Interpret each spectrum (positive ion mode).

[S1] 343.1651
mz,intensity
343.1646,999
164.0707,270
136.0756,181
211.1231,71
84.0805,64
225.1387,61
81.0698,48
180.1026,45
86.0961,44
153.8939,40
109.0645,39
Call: Tentative composition C19H23N2O4+. May be an in-source fragment. Elutes at 232 s.
Peak assignments: m/z 343.1646 C19H23N2O4+ precursor; m/z 225.1387 C15H17N2+ loss of C4H6O4; m/z 211.1231 C14H15N2+ loss of C5H8O4; m/z 180.1026 C10H14NO2+ loss of C9H9NO2; m/z 164.0707 C9H10NO2+ loss of C10H13NO2; m/z 136.0756 C8H10NO+; m/z 109.0645 C7H9O+; m/z 86.0961 C5H12N+; m/z 84.0805 C5H10N+; m/z 81.0698 C6H9+

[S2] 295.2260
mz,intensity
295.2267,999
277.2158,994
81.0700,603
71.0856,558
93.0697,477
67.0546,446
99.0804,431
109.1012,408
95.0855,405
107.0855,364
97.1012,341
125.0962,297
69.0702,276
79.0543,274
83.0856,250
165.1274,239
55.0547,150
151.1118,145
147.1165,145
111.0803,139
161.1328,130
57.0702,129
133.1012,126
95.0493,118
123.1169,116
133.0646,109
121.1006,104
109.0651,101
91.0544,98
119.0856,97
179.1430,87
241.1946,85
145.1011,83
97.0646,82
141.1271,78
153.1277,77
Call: C18H31O3+; most likely C18H30O3 as [M+H]+. No structure assigned. Elutes at 339 s.
Peak assignments: m/z 295.2267 C18H31O3+ precursor; m/z 277.2158 C18H29O2+ loss of H2O; m/z 241.1946 C18H25+ loss of 3 H2O; m/z 179.1430 C12H19O+ loss of C6H12O2; m/z 165.1274 C11H17O+ loss of C7H14O2; m/z 161.1328 C12H17+ loss of C6H14O3; m/z 153.1277 C10H17O+ loss of C8H14O2; m/z 151.1118 C10H15O+ loss of C8H16O2; m/z 147.1165 C11H15+ loss of C7H16O3; m/z 145.1011 C11H13+ loss of C7H18O3; m/z 141.1271 C9H17O+ loss of C9H14O2; m/z 133.1012 C10H13+ loss of C8H18O3; m/z 133.0646 C9H9O+ loss of C9H22O2; m/z 125.0962 C8H13O+ loss of C10H18O2; m/z 123.1169 C9H15+ loss of C9H16O3; m/z 121.1006 C9H13+ loss of C9H18O3; m/z 119.0856 C9H11+ loss of C9H20O3; m/z 111.0803 C7H11O+ loss of C11H20O2; m/z 109.1012 C8H13+ loss of C10H18O3; m/z 109.0651 C7H9O+ loss of C11H22O2; m/z 107.0855 C8H11+ loss of C10H20O3; m/z 99.0804 C6H11O+ loss of C12H20O2; m/z 97.1012 C7H13+ loss of C11H18O3; m/z 97.0646 C6H9O+ loss of C12H22O2; m/z 95.0855 C7H11+; m/z 95.0493 C6H7O+; m/z 93.0697 C7H9+; m/z 91.0544 C7H7+; m/z 83.0856 C6H11+; m/z 81.0700 C6H9+; m/z 79.0543 C6H7+; m/z 71.0856 C5H11+; m/z 69.0702 C5H9+; m/z 67.0546 C5H7+; m/z 57.0702 C4H9+; m/z 55.0547 C4H7+

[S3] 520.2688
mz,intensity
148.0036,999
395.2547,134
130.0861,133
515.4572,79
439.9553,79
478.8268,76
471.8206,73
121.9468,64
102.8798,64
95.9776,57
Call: Tentative composition C26H43NNaO6S+. Elutes at 280 s.
Peak assignments: m/z 395.2547 C24H36NaO3+ loss of C2H7NO3S; m/z 130.0861 C6H12NO2+

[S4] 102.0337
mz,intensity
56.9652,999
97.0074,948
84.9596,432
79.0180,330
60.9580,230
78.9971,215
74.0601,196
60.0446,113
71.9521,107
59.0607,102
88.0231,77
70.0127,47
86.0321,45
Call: Unassigned. Elutes at 267 s.

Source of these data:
Sample origin: Mus musculus
Acquired on: Q Exactive
Sleep: ad libitum
Extract: methanol-water (1:1)
Time: pre sleep deprivation
Method: C18 reverse phase, positive mode, Q Exactive
Material: stool
Strain: C57BL/6N
Latitude and longitude as deposited: 42.06 N, 87.67 W
Treatment: MV
Study: ONR Primary - Stool
Keywords: sleep, GNPS, ONR, Stool, Metabolomics
Accession: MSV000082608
